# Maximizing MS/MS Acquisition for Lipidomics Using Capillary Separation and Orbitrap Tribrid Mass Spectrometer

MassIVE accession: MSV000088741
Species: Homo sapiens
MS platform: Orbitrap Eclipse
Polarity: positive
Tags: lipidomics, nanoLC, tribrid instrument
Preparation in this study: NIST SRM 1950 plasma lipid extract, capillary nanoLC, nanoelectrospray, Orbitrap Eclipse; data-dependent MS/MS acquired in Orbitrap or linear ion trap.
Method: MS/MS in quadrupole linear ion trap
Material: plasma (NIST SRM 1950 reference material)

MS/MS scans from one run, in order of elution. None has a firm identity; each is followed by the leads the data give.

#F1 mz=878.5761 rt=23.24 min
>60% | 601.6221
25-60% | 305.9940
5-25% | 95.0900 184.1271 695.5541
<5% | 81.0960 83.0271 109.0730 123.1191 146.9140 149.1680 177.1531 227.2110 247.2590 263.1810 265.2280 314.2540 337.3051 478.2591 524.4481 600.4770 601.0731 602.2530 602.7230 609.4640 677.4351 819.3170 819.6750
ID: Tentative composition C45H85NO13P+.

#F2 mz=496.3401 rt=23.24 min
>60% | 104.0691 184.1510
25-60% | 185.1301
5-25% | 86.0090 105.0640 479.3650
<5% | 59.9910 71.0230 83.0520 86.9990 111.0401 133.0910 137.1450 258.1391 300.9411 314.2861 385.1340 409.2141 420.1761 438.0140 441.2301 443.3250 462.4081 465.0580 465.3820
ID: Composition C24H51NO7P+; not identified further. A better scan would help confirm this. Some main peaks are unassigned, so the spectrum may be mixed.

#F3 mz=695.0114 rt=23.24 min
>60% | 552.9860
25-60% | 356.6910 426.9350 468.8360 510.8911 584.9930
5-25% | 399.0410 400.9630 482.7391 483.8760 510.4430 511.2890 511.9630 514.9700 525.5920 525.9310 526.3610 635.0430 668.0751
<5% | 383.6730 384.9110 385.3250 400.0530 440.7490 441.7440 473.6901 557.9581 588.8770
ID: Likely inorganic or metal-containing ion. (p = 0.65)

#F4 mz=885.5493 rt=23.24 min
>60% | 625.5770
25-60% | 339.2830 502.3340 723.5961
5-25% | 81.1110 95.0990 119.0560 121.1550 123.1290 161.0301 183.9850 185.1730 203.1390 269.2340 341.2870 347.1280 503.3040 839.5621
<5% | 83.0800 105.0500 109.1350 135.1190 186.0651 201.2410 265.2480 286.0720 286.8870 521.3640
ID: Composition C47H82O13P+; not identified further. A better scan would help confirm this.

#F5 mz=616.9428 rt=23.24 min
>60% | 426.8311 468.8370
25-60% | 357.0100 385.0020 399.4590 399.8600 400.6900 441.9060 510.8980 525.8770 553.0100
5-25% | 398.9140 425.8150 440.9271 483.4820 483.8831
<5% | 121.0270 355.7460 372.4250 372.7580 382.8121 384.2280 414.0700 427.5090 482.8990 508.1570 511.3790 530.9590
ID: Likely inorganic or metal-containing ion. (p = 0.65)

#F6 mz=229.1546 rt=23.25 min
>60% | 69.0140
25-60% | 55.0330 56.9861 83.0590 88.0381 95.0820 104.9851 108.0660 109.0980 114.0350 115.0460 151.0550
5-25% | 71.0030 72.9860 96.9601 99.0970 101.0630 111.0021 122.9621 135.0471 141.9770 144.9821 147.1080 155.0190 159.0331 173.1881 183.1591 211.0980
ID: Tentative composition C11H21N2O3+. A better scan would help confirm this.

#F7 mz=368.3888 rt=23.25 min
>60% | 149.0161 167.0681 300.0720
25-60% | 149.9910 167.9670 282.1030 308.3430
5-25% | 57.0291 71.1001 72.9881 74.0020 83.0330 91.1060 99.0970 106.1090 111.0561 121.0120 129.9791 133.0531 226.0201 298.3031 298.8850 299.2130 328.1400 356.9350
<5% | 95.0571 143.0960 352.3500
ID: Likely siloxane background ion. A better scan would help confirm this. (p = 0.93)

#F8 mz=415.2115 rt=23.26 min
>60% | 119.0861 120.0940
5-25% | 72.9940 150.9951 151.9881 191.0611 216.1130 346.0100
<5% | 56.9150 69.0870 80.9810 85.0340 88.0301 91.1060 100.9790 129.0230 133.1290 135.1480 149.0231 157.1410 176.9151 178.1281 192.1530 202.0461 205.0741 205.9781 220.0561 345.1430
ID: Tentative composition C24H31O6+. (p = 0.69).
Assigned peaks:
- 119.0861 C9H11+
Ranked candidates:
- Schizandrin, COc1cc2c(c(OC)c1OC)-c1c(cc(OC)c(OC)c1OC)CC(C)(O)C(C)C2 as [M+H-H2O]+: 0.24
- Dimethyldibenzylidene sorbitol, Cc1ccc(C2OC3COC(c4ccc(C)c(C)c4)OC3C(C(O)CO)O2)cc1C as [M+H]+: 0.05
- something else: 0.71

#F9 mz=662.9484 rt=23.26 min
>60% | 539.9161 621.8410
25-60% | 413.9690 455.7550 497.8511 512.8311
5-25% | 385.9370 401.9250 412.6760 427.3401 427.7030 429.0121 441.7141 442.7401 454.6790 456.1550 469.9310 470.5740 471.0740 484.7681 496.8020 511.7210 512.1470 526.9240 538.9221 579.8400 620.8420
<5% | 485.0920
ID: Likely inorganic or metal-containing ion. (p = 0.65)

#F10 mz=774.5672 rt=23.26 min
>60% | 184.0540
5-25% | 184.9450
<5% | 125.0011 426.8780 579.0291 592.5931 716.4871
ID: Tentative composition C42H81NO9P+. A better scan would help confirm this.

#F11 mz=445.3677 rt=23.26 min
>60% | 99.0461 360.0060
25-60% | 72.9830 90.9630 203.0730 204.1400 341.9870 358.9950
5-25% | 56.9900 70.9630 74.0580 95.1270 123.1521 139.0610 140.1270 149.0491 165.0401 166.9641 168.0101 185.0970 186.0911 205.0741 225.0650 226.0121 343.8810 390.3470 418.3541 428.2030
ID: Unknown.

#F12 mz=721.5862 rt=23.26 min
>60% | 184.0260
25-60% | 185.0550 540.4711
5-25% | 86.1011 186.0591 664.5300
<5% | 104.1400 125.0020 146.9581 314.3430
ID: Tentative composition C39H82N2O7P+. A better scan would help confirm this.

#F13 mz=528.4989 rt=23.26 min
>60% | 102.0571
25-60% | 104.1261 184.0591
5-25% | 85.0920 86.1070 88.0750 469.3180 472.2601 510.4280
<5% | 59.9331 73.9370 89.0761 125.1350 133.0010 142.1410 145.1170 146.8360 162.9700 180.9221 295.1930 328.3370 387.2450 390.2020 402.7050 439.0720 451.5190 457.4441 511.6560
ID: Tentative composition C32H66NO4+.

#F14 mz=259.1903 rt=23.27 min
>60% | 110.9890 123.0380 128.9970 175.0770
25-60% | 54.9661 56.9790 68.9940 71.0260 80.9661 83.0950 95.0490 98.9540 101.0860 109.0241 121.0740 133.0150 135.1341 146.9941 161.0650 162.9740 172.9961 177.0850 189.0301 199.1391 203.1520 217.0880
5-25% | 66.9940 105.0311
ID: Not annotated.

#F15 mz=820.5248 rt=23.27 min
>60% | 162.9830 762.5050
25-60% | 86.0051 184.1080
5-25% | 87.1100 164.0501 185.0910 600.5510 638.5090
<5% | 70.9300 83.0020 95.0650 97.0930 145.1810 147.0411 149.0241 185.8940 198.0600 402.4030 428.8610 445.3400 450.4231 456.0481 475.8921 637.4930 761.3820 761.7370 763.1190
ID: Tentative composition C44H80KNO8P+. Another ion of the same compound would help confirm this.
